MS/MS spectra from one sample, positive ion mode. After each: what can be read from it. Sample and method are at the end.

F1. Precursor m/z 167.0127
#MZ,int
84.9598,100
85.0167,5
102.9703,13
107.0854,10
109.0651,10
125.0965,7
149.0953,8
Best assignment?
Likely calcium adduct ion: CaC5H7N2O2+. (p = 0.54). Retention time: 0.9 min.

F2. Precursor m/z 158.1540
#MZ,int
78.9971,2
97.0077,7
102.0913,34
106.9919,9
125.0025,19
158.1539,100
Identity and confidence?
C9H20NO+; most likely C9H19NO as [M+H]+. No structure assigned. Retention time: 2.7 min.

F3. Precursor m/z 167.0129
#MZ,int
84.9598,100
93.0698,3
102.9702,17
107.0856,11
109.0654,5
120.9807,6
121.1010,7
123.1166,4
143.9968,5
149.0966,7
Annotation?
Likely calcium adduct ion: CaC5H7N2O2+. (p = 0.54). Retention time: 2.7 min.

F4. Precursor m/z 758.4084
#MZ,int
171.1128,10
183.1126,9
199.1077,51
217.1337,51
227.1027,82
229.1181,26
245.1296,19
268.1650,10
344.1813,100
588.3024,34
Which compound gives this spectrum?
C37H56N7O10+; most likely C37H55N7O10 as [M+H]+. No structure assigned. Likely class: Carboxylic acids and derivatives. (p = 0.84). Retention time: 3.2 min.
Annotated peaks: 588.3024 = C29H42N5O8+; 344.1813 = C15H26N3O6+; 268.1650 = C13H22N3O3+; 229.1181 = C10H17N2O4+; 227.1027 = C10H15N2O4+; 217.1337 = C13H17N2O+; 199.1077 = C9H15N2O3+; 183.1126 = C9H15N2O2+; 171.1128 = C8H15N2O2+
Ranked candidates for C37H55N7O10 [M+H]+: CC(NC(=O)C(N)C(C)C)C(=O)N1CCCC1C(=O)NC(Cc1ccccc1)C(=O)N1CCCC1C(=O)NC(CCC(=O)O)C(=O)NC(C(=O)O)C(C)C (in silico): 0.22; something else: 0.78

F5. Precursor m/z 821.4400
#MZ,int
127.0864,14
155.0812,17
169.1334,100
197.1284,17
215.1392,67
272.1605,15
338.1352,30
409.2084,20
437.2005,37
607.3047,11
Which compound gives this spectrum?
C38H61N8O12+; most likely C38H60N8O12 as [M+H]+. No structure assigned. (p = 0.89). Retention time: 3.2 min.
Annotated peaks: 607.3047 = C23H43N8O11+; 272.1605 = C12H22N3O4+; 215.1392 = C10H19N2O3+; 197.1284 = C10H17N2O2+; 169.1334 = C9H17N2O+; 155.0812 = C7H11N2O2+; 127.0864 = C6H11N2O+
Ranked candidates for C38H60N8O12 [M+H]+: CC(C)CC(NC(=O)C(NC(=O)C1CCCN1C(=O)C(CCC(=O)O)NC(=O)C1CCC(=O)N1)C(C)C)C(=O)NCC(=O)N1CCCC1C(=O)NC(C(=O)O)C(C)C (in silico): 0.20; something else: 0.80

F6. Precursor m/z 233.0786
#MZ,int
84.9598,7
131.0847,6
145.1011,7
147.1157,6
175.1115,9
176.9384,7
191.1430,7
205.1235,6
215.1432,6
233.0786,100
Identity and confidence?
Tentative composition C11H14NaO4+. This scan alone may not settle the call. Retention time: 3.4 min.

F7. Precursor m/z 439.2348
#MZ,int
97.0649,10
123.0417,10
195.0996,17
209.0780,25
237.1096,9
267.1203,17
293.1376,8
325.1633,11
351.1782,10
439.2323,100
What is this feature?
Low-mass fragments fit 97.0649 C6H9O+. Retention time: 3.4 min.

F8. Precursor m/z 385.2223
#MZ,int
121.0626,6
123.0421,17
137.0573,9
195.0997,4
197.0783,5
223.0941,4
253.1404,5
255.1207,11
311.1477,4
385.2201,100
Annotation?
Tentative composition C20H33O7+. Another ion of the same compound would help confirm this. Retention time: 3.4 min.

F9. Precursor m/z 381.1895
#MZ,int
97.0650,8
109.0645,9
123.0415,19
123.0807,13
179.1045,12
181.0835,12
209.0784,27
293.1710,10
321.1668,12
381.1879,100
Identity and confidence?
Tentative composition C18H30NaO7+. This scan alone may not settle the call. (p = 0.72). Retention time: 3.5 min.
Annotated peaks: 381.1879 = C18H30NaO7+ (precursor); 321.1668 = C16H26NaO5+ (C2H4O2 lost); 209.0784 = C9H14NaO4+; 181.0835 = C8H14NaO3+; 179.1045 = C9H16NaO2+; 123.0807 = C8H11O+; 123.0415 = C5H8NaO2+; 109.0645 = C7H9O+; 97.0650 = C6H9O+

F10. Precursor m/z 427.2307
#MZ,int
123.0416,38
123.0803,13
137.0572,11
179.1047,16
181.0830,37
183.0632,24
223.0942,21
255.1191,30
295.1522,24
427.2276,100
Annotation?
Low-mass fragments fit 123.0803 C8H11O+. Retention time: 3.7 min.

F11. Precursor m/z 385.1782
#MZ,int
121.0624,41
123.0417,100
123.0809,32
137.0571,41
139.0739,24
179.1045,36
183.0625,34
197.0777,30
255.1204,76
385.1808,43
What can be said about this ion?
Low-mass fragments fit 123.0809 C8H11O+. Retention time: 3.8 min.

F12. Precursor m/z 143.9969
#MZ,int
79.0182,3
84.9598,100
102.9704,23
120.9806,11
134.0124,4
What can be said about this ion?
Likely calcium adduct ion: CaC3H6NO3+. (p = 0.58). Retention time: 3.8 min.

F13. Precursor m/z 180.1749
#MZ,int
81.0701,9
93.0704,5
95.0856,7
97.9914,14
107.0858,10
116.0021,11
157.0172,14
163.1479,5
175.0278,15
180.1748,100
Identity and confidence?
The ion is C12H22N+. Possibly formed in the source. Retention time: 4.1 min.

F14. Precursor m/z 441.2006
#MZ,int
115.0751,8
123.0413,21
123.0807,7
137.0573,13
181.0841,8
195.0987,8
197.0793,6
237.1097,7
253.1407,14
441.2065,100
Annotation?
Low-mass fragments fit 123.0807 C8H11O+, 115.0751 C6H11O2+. Retention time: 4.1 min.

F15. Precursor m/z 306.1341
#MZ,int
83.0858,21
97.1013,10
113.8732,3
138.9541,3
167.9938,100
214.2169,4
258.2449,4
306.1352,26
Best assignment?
Tentative composition C17H24NS2+. (p = 0.51). Retention time: 4.1 min.
Annotated peaks: 306.1352 = C17H24NS2+ (precursor); 167.9938 = C7H6NS2+; 97.1013 = C7H13+; 83.0858 = C6H11+

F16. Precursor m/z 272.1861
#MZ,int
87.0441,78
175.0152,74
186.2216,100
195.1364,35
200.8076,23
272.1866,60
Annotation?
Tentative composition C14H26NO4+. Another ion of the same compound would help confirm this. Retention time: 4.2 min.

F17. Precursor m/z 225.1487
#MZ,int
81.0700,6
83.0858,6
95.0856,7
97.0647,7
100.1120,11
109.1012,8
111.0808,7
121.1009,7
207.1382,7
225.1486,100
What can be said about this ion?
C13H21O3+; most likely C13H20O3 as [M+H]+. No structure assigned. (p = 0.89). Retention time: 4.2 min.
Annotated peaks: 225.1486 = C13H21O3+ (precursor); 207.1382 = C13H19O2+ (H2O lost); 121.1009 = C9H13+; 111.0808 = C7H11O+; 109.1012 = C8H13+; 97.0647 = C6H9O+; 95.0856 = C7H11+; 83.0858 = C6H11+; 81.0700 = C6H9+
Ranked candidates for C13H20O3 [M+H]+: Furfuryl octanoate, CCCCCCCC(=O)OCc1ccco1: 0.25; something else: 0.75

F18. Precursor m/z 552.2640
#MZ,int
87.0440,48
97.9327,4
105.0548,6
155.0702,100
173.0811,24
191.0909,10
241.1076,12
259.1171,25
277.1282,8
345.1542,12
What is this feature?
Likely CC(O)CC(=O)OC(C)CC(=O)OC(C)CC(=O)OC(C)CC(=O)OC(C)CC(=O)OC(C)CC(=O)O (C24H38O13, [M+NH4]+). Likely class: Carboxylic acids and derivatives. (p = 0.76). Retention time: 4.4 min.
Annotated peaks: 345.1542 = C16H25O8+; 277.1282 = C12H21O7+; 259.1171 = C12H19O6+; 241.1076 = C12H17O5+; 191.0909 = C8H15O5+; 173.0811 = C8H13O4+; 155.0702 = C8H11O3+; 105.0548 = C4H9O3+; 87.0440 = C4H7O2+
Ranked candidates for C24H38O13 [M+NH4]+: CC(O)CC(=O)OC(C)CC(=O)OC(C)CC(=O)OC(C)CC(=O)OC(C)CC(=O)OC(C)CC(=O)O: 0.76; something else: 0.24

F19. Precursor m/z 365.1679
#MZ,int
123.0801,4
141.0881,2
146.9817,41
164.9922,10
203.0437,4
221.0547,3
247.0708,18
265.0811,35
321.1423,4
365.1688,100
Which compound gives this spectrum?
Likely bis(2-butoxyethyl) 2-hydroxyethyl phosphate, CCCCOCCOP(=O)(OCCO)OCCOCCCC (C14H31O7P, [M+Na]+). Likely class: Organic phosphoric acids and derivatives. (p = 0.73). Retention time: 4.4 min.
Annotated peaks: 365.1688 = C14H31NaO7P+ (precursor); 321.1423 = C12H27NaO6P+ (C2H4O lost); 265.0811 = C8H19NaO6P+; 247.0708 = C8H17NaO5P+; 221.0547 = C6H15NaO5P+; 203.0437 = C6H13NaO4P+; 164.9922 = C2H7NaO5P+; 146.9817 = C2H5NaO4P+; 141.0881 = C6H14NaO2+; 123.0801 = C8H11O+
Ranked candidates for C14H31O7P [M+Na]+: bis(2-butoxyethyl) 2-hydroxyethyl phosphate, CCCCOCCOP(=O)(OCCO)OCCOCCCC: 0.73; something else: 0.27

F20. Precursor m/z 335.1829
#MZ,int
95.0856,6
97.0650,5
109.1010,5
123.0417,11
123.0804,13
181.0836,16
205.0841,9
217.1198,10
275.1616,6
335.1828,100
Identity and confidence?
C17H28NaO5+; most likely C17H28O5 as [M+Na]+. No structure assigned. (p = 0.77). Retention time: 4.7 min.
Annotated peaks: 335.1828 = C17H28NaO5+ (precursor); 275.1616 = C15H24NaO3+ (C2H4O2 lost); 217.1198 = C12H18NaO2+; 205.0841 = C10H14NaO3+; 181.0836 = C8H14NaO3+; 123.0804 = C8H11O+; 123.0417 = C5H8NaO2+; 109.1010 = C8H13+; 97.0650 = C6H9O+; 95.0856 = C7H11+

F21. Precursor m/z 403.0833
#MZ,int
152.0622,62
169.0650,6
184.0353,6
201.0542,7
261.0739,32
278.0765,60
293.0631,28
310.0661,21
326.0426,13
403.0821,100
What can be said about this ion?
Tentatively 1-(benzenesulfinyl)-4-[4-(benzenesulfinyl)phenyl]benzene, O=S(c1ccccc1)c1ccc(-c2ccc(S(=O)c3ccccc3)cc2)cc1 (C24H18O2S2, [M+H]+). Likely class: Benzene and substituted derivatives. (p = 0.52). Retention time: 4.8 min.
Annotated peaks: 403.0821 = C24H19O2S2+ (precursor); 326.0426 = C18H14O2S2+•; 293.0631 = C18H13O2S+; 278.0765 = C18H14OS+•; 261.0739 = C18H13S+; 169.0650 = C12H9O+; 152.0622 = C12H8+•
Ranked candidates for C24H18O2S2 [M+H]+: 1-(benzenesulfinyl)-4-[4-(benzenesulfinyl)phenyl]benzene, O=S(c1ccccc1)c1ccc(-c2ccc(S(=O)c3ccccc3)cc2)cc1: 0.52; 1-[4-(benzenesulfonyl)phenyl]-4-phenylsulfanylbenzene, O=S(=O)(c1ccccc1)c1ccc(-c2ccc(Sc3ccccc3)cc2)cc1: 0.10; something else: 0.38

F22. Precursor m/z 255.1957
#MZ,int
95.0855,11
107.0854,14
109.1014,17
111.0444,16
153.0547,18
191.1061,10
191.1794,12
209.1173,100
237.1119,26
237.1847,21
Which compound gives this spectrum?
The ion is C15H27O3+. Some main peaks are unassigned, so the spectrum may be mixed. Retention time: 4.9 min.

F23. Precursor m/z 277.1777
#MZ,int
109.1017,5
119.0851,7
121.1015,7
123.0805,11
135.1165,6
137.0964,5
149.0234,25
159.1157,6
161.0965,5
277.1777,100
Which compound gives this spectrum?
Tentative composition C15H26NaO3+. (p = 0.55). Retention time: 4.9 min.
Annotated peaks: 277.1777 = C15H26NaO3+ (precursor); 137.0964 = C9H13O+; 135.1165 = C10H15+; 123.0805 = C8H11O+; 121.1015 = C9H13+; 119.0851 = C9H11+; 109.1017 = C8H13+

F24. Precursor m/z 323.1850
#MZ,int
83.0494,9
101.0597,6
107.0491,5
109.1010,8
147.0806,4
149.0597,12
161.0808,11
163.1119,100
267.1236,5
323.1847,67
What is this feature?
Tentative composition C18H27O5+. (p = 0.60). Retention time: 5.0 min.
Annotated peaks: 323.1847 = C18H27O5+ (precursor); 267.1236 = C14H19O5+ (C4H8 lost); 163.1119 = C11H15O+; 161.0808 = C7H13O4+; 149.0597 = C9H9O2+; 147.0806 = C10H11O+; 109.1010 = C8H13+; 107.0491 = C7H7O+; 101.0597 = C5H9O2+; 83.0494 = C5H7O+
Ranked candidates for C18H26O5 [M+H]+: CC(C)(C)c1cc(CCC(=O)OCC2(CO)COC2)ccc1O (in silico): 0.14; something else: 0.86

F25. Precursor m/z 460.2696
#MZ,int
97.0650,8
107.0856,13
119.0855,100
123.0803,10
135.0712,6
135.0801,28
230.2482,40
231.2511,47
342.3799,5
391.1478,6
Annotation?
Low-mass fragments fit 123.0803 C8H11O+, 119.0855 C9H11+, 107.0856 C8H11+, 97.0650 C6H9O+. Retention time: 5.0 min.

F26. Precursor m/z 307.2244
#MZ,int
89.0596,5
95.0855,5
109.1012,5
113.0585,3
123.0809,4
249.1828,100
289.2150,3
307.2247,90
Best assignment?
C17H32NaO3+; most likely C17H32O3 as [M+Na]+. No structure assigned. (p = 0.72). Retention time: 5.1 min.
Annotated peaks: 307.2247 = C17H32NaO3+ (precursor); 249.1828 = C14H26NaO2+ (C3H6O lost); 109.1012 = C8H13+; 95.0855 = C7H11+

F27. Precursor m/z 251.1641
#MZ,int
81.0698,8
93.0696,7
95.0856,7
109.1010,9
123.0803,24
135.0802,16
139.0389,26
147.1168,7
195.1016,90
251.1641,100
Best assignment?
Precursor loses C4H8 to 195.1016. Candidate ion formulas, none certain: C15H23O3+ (93% of fragment height). Under C15H23O3+: assigned ions: 195.1016 C11H15O3+, 147.1168 C11H15+, 139.0389 C7H7O3+, 135.0802 C9H11O+, 123.0803 C8H11O+, 109.1010 C8H13+, 95.0856 C7H11+, 93.0696 C7H9+, 81.0698 C6H9+. Retention time: 5.3 min.

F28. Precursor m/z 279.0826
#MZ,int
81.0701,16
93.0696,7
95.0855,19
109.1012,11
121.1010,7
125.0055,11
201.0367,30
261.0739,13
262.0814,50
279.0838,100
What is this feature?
Precursor loses C6H6 to 201.0367. Candidate ion formulas, none certain: C10H19N2O3S2+ (83% of fragment height). Top candidate: [M+H]+ of C10H18N2O3S2. Under C10H19N2O3S2+: fragment formulas: 201.0367 C4H13N2O3S2+, 125.0055 C6H5OS+, 121.1010 C9H13+, 109.1012 C8H13+, 95.0855 C7H11+, 93.0696 C7H9+, 81.0701 C6H9+. Retention time: 5.3 min.

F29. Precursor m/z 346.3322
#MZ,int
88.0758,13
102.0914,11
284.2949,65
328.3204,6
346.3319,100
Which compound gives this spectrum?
[M+H]+ of C20H43NO3; a weak lead is 2-[2-(2-hydroxyethoxy)ethyl-tetradecylamino]ethanol, CCCCCCCCCCCCCCN(CCO)CCOCCO or something close to it. Likely class: Organonitrogen compounds. (p = 0.65). Retention time: 5.3 min.
Annotated peaks: 346.3319 = C20H44NO3+ (precursor); 328.3204 = C20H42NO2+ (H2O lost); 284.2949 = C18H38NO+ (C2H6O2 lost); 102.0914 = C5H12NO+; 88.0758 = C4H10NO+
Ranked candidates for C20H43NO3 [M+H]+: 2-[2-(2-hydroxyethoxy)ethyl-tetradecylamino]ethanol, CCCCCCCCCCCCCCN(CCO)CCOCCO: 0.65; something else: 0.35

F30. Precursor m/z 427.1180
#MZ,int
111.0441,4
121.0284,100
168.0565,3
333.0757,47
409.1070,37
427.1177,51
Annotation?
Tentative composition C26H19O6+. (p = 0.56). Retention time: 5.3 min.
Annotated peaks: 427.1177 = C26H19O6+ (precursor); 409.1070 = C26H17O5+ (H2O lost); 333.0757 = C20H13O5+ (C6H6O lost); 121.0284 = C7H5O2+

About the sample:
MS platform: Q Exactive
Run type: blank
Title: Homechem LCMS data
Accession: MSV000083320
